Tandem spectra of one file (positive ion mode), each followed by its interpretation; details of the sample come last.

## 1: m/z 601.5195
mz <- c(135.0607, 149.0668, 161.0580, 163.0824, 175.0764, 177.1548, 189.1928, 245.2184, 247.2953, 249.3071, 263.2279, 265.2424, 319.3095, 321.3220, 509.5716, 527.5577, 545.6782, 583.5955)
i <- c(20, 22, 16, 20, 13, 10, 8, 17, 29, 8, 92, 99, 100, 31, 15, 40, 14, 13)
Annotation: Best ion formula, uncertain: C39H69O4+. This scan alone may not settle the call. Much of the strong signal is not assigned to this ion. tR 54.4 min.

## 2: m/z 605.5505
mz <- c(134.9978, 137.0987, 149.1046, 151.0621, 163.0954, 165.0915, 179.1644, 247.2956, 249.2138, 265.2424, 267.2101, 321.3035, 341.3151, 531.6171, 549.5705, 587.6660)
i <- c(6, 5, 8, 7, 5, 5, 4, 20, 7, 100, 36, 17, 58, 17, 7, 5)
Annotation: The ion is C39H73O4+. This scan alone may not settle the call. tR 54.3 min.

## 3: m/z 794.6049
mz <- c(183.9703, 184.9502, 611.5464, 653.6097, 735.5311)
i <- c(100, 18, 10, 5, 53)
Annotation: The ion is C46H85NO7P+. This scan alone may not settle the call. Much of the strong signal is not assigned to this ion. tR 54.5 min.

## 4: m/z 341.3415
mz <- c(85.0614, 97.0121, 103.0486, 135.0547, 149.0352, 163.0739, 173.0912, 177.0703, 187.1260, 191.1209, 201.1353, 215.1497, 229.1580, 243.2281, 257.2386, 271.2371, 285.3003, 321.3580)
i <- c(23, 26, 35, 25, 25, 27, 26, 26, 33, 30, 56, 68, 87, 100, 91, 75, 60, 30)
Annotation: The ion is C22H45O2+. This scan alone may not settle the call. Much of the strong signal is not assigned to this ion. tR 54.4 min.

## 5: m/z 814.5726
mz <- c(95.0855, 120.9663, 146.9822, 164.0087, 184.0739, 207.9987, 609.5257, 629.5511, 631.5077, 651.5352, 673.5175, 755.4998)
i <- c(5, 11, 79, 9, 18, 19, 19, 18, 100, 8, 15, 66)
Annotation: Probably PC O-38:6, C46H82NO7P, as [M+Na]+. Estimated probability 0.78. tR 54.5 min.
Fragment ions: 755.4998 C43H73NaO7P+; 609.5257 C41H69O3+; 207.9987 C3H8NNaO6P+; 164.0087 C2H8NNaO4P+; 146.9822 C2H5NaO4P+; 95.0855 C7H11+

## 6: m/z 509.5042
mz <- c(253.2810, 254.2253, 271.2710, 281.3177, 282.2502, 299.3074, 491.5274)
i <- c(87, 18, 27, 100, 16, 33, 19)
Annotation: The ion is C32H65N2O2+. This scan alone may not settle the call. tR 54.1 min.

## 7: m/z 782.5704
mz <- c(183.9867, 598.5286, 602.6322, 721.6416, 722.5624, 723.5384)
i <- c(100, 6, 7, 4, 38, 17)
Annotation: Best ion formula, uncertain: C44H81NO8P+. tR 54.3 min.

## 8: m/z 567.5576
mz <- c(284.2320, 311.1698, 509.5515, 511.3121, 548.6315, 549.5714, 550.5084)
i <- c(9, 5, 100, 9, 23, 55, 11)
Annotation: Likely inorganic or metal-containing ion. This scan alone may not settle the call. Estimated probability 0.78. tR 54.2 min.

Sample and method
Sample origin: Homo sapiens
Instrument: LTQ Orbitrap Velos
Method: lipidomics, positive mode
Time: 12 hours
Treatment: mock infection
Material: Calu-3 2B4 cells
Title: Human Calu-3 cell lipidome response to an icMERS coronavirus
MassIVE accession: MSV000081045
